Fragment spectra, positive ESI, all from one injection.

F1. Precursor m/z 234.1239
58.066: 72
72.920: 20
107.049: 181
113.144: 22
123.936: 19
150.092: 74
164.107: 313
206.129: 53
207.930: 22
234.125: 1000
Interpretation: Ion C12H16N3O2+, likely [M+H]+ of C12H15N3O2; structure open. Elutes at 1.0 min.
Ranked candidates for C12H15N3O2 [M+H]+: CC1(C)C(=O)NC(=N)N1Cc1cccc(O)c1 0.05; CN1C(N)=NC(=O)C1(C)Cc1ccc(O)cc1 (in silico) 0.05; CC1(CCc2ccc(O)cc2)NC(=O)NC1=N 0.03; something else 0.87
Peak formulas, by exact mass: 58.066 C3H8N+; 107.049 C7H7O+; 150.092 C9H12NO+ (loss of C3H4N2O); 164.107 C10H14NO+ (loss of C2H2N2O); 206.129 C11H16N3O+ (loss of CO); 234.125 C12H16N3O2+ precursor

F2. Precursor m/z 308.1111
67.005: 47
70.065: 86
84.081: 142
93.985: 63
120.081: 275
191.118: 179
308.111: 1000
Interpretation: Fragments with one fitting formula: 120.081 C8H10N+, 84.081 C5H10N+, 70.065 C4H8N+. Commonly read as 120.081 (phenylalanine immonium), 84.081 (lysine or pipecolate immonium), 70.065 (proline immonium), though other structures fit. Elutes at 1.0 min.

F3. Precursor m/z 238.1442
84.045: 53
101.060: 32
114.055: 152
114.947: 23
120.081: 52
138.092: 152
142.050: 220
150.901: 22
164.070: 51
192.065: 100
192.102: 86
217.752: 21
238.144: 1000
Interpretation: Tentative composition C13H20NO3+. Elutes at 1.0 min.
Peak formulas, by exact mass: 84.045 C4H6NO+; 101.060 C5H9O2+; 114.055 C5H8NO2+; 120.081 C8H10N+; 138.092 C8H12NO+; 142.050 C6H8NO3+ (loss of C7H12); 164.070 C9H10NO2+ (loss of C4H10O); 192.102 C11H14NO2+ (loss of C2H6O); 238.144 C13H20NO3+ precursor

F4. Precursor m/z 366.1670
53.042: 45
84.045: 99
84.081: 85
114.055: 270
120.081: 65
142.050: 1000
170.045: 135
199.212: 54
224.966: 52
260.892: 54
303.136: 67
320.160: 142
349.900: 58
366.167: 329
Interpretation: Fragments with one fitting formula: 170.045 C7H8NO4+, 142.050 C6H8NO3+, 120.081 C8H10N+, 114.055 C5H8NO2+, 84.081 C5H10N+, 84.045 C4H6NO+. Candidate ion formulas, none certain: C17H24N3O6+ (score 0.24, explains 69%). Elutes at 1.0 min.

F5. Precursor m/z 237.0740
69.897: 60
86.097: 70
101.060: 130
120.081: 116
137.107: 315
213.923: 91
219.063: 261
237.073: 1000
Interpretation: Losses from the precursor: H2O to 219.063. Fragments with one fitting formula: 101.060 C5H9O2+, 86.097 C5H12N+. Commonly read as 86.097 (leucine or isoleucine immonium), though other structures fit. Elutes at 1.1 min.

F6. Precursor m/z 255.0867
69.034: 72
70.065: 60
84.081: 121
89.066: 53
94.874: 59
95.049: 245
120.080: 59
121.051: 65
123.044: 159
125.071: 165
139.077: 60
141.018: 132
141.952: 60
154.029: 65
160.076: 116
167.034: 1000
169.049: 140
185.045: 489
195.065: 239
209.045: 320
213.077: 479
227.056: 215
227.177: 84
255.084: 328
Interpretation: Losses from the precursor: C2H4 to 227.056, C2H2O to 213.077, C2H6O to 209.045, C2H4O2 to 195.065. Fragments with one fitting formula: 141.018 C6H5O4+, 125.071 C6H9N2O+, 123.044 C7H7O2+, 121.051 C5H5N4+, 95.049 C6H7O+, 84.081 C5H10N+, 70.065 C4H8N+, 69.034 C4H5O+. Elutes at 1.1 min.

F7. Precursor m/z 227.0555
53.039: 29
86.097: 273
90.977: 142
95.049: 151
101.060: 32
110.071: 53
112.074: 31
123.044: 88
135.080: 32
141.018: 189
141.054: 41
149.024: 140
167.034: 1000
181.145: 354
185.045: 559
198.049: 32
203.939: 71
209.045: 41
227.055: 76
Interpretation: Losses from the precursor: C2H2O to 185.045, C2H4O2 to 167.034. Fragments with one fitting formula: 123.044 C7H7O2+, 95.049 C6H7O+. Elutes at 1.1 min.

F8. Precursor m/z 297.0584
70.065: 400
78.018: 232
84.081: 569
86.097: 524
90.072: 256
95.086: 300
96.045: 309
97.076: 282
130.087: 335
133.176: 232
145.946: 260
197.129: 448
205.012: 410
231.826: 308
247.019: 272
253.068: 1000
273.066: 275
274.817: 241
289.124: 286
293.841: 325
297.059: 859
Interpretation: Losses from the precursor: CO2 to 253.068. Fragments with one fitting formula: 96.045 C5H6NO+, 95.086 C7H11+, 86.097 C5H12N+, 84.081 C5H10N+, 70.065 C4H8N+. Commonly read as 86.097 (leucine or isoleucine immonium), 84.081 (lysine or pipecolate immonium), 70.065 (proline immonium), though other structures fit. Elutes at 1.2 min.

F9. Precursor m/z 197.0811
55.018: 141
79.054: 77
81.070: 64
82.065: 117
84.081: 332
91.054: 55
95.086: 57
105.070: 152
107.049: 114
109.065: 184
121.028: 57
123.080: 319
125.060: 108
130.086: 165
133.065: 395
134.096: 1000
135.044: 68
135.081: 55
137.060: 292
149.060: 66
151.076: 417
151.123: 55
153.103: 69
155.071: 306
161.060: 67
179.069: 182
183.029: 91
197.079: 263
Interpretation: Losses from the precursor: C2H2O to 155.071, CH2O2 to 151.076, CH2O2 + H2O to 133.065, C2H2O3 to 123.080. Fragments with one fitting formula: 155.071 C8H11O3+, 151.076 C9H11O2+, 135.081 C9H11O+, 134.096 C9H12N+, 125.060 C7H9O2+, 123.080 C8H11O+, 109.065 C7H9O+, 107.049 C7H7O+, 105.070 C8H9+, 95.086 C7H11+, 91.054 C7H7+, 81.070 C6H9+, 79.054 C6H7+. Elutes at 1.3 min.

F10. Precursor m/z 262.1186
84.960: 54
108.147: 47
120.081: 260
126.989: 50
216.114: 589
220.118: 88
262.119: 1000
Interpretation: Losses from the precursor: CH2O2 to 216.114. Candidate ion formulas, none certain: C13H16N3O3+ (score 0.90, explains 57%). The first would be C13H15N3O3 as [M+H]+. If C13H16N3O3+: fragments: 216.114 C12H14N3O+, 120.081 C8H10N+. Elutes at 1.4 min.

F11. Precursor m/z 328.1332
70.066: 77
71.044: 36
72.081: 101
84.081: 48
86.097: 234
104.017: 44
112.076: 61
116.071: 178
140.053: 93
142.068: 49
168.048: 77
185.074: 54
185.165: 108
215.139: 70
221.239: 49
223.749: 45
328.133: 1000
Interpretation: Fragments with one fitting formula: 116.071 C5H10NO2+, 112.076 C6H10NO+, 86.097 C5H12N+, 84.081 C5H10N+, 72.081 C4H10N+, 70.066 C4H8N+. Commonly read as 86.097 (leucine or isoleucine immonium), 84.081 (lysine or pipecolate immonium), 70.066 (proline immonium), though other structures fit. Elutes at 1.9 min.

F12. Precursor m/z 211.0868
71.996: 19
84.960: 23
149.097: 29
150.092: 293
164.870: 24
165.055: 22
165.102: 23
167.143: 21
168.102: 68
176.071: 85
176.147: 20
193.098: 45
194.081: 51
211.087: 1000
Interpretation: No confident match or formula. Elutes at 1.9 min.

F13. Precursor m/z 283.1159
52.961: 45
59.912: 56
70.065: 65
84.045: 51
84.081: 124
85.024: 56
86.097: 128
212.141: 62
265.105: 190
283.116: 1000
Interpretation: Losses from the precursor: H2O to 265.105. Fragments with one fitting formula: 86.097 C5H12N+, 84.081 C5H10N+, 84.045 C4H6NO+, 70.065 C4H8N+. Commonly read as 86.097 (leucine or isoleucine immonium), 84.081 (lysine or pipecolate immonium), 84.045 (glutamate or glutamine fragment), though other structures fit. Elutes at 2.0 min.

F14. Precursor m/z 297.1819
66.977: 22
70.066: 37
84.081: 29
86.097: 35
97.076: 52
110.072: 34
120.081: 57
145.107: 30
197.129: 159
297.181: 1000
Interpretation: Tentative composition C15H25N2O4+. A better scan would help confirm this. Elutes at 2.0 min.
Peak formulas, by exact mass: 70.066 C4H8N+; 84.081 C5H10N+; 86.097 C5H12N+; 97.076 C5H9N2+; 120.081 C8H10N+; 197.129 C10H17N2O2+; 297.181 C15H25N2O4+ precursor

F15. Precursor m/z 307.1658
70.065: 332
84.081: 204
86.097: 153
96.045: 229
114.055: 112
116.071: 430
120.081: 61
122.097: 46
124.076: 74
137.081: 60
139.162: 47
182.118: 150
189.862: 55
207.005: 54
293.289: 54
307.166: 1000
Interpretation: Tentative composition C16H23N2O4+. Class: Carboxylic acids and derivatives. A better scan would help confirm this. Elutes at 2.1 min.
Peak formulas, by exact mass: 70.065 C4H8N+; 84.081 C5H10N+; 86.097 C5H12N+; 96.045 C5H6NO+; 114.055 C5H8NO2+; 116.071 C5H10NO2+; 120.081 C8H10N+; 122.097 C8H12N+; 124.076 C7H10NO+; 137.081 C5H13O4+; 182.118 C10H16NO2+; 307.166 C16H23N2O4+ precursor

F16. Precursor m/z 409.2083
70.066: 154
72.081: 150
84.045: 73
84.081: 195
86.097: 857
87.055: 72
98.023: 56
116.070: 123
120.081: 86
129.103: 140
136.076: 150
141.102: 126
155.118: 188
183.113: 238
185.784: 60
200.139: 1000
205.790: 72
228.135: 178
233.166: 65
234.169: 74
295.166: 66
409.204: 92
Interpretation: Tentatively Asn-Ile-Tyr, CCC(C)C(NC(=O)C(N)CC(N)=O)C(=O)NC(Cc1ccc(O)cc1)C(=O)O or a related isomer (C19H28N4O6, [M+H]+). Class: Polypeptides. Elutes at 2.1 min.
Ranked candidates for C19H28N4O6 [M+H]+: Asn-Ile-Tyr, CCC(C)C(NC(=O)C(N)CC(N)=O)C(=O)NC(Cc1ccc(O)cc1)C(=O)O 0.18; Asn-Leu-Tyr, CC(C)CC(NC(=O)C(N)CC(N)=O)C(=O)NC(Cc1ccc(O)cc1)C(=O)O 0.04; Ile-Asn-Tyr, CCC(C)C(N)C(=O)NC(CC(N)=O)C(=O)NC(Cc1ccc(O)cc1)C(=O)O 0.04; something else 0.74
Peak formulas, by exact mass: 70.066 C4H8N+; 72.081 C4H10N+; 84.045 C4H6NO+; 84.081 C5H10N+; 86.097 C5H12N+; 87.055 C3H7N2O+; 98.023 C4H4NO2+; 116.070 C5H10NO2+; 120.081 C8H10N+; 129.103 C6H13N2O+; 136.076 C8H10NO+; 141.102 C7H13N2O+; 155.118 C8H15N2O+; 183.113 C9H15N2O2+; 200.139 C9H18N3O2+; 228.135 C10H18N3O3+; 233.166 C14H21N2O+; 295.166 C15H23N2O4+; 409.204 C19H29N4O6+ precursor

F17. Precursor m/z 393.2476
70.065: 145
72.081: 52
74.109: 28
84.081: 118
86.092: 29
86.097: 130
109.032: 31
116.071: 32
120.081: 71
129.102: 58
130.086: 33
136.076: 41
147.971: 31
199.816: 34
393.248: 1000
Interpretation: Tentative composition C20H33N4O4+. Elutes at 2.2 min.
Peak formulas, by exact mass: 70.065 C4H8N+; 72.081 C4H10N+; 84.081 C5H10N+; 86.097 C5H12N+; 116.071 C5H10NO2+; 120.081 C8H10N+; 129.102 C6H13N2O+; 130.086 C6H12NO2+; 136.076 C8H10NO+; 393.248 C20H33N4O4+ precursor

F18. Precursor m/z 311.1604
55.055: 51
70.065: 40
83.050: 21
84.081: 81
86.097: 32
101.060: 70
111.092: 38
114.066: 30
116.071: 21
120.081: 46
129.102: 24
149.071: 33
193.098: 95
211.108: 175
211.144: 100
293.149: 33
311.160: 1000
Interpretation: Losses from the precursor: H2O to 293.149. Candidate ion formulas, none certain: C15H23N2O5+ (score 0.88, explains 95%). The first would be C15H22N2O5 as [M+H]+. If C15H23N2O5+: fragments: 293.149 C15H21N2O4+, 211.144 C11H19N2O2+, 211.108 C10H15N2O3+, 193.098 C10H13N2O2+, 149.071 C8H9N2O+, 129.102 C6H13N2O+, 120.081 C8H10N+, 116.071 C5H10NO2+, 111.092 C6H11N2+, 101.060 C5H9O2+, 86.097 C5H12N+, 84.081 C5H10N+, 83.050 C5H7O+, 70.065 C4H8N+, 55.055 C4H7+. Elutes at 2.2 min.

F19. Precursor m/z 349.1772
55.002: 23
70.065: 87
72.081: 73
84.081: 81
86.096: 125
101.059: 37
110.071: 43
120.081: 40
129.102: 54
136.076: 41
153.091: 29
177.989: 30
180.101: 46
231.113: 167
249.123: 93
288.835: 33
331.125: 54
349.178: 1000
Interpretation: Fragments with one fitting formula: 153.091 C9H13O2+, 136.076 C8H10NO+, 129.102 C6H13N2O+, 120.081 C8H10N+, 110.071 C5H8N3+, 101.059 C5H9O2+, 86.096 C5H12N+, 84.081 C5H10N+, 72.081 C4H10N+, 70.065 C4H8N+. Commonly read as 136.076 (tyrosine immonium), 120.081 (phenylalanine immonium), 110.071 (histidine immonium), though other structures fit. Elutes at 2.2 min.

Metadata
Source: Homo sapiens
Mass spectrometer: Q Exactive
Study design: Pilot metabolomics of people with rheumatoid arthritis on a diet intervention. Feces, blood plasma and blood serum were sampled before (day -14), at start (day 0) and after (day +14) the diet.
Run details: material: feces; time: day 0 of diet; clinical group: rheumatoid arthritis; treatment: Rox diet
Study: Pilot Data - Human Rheumatoid arthritis
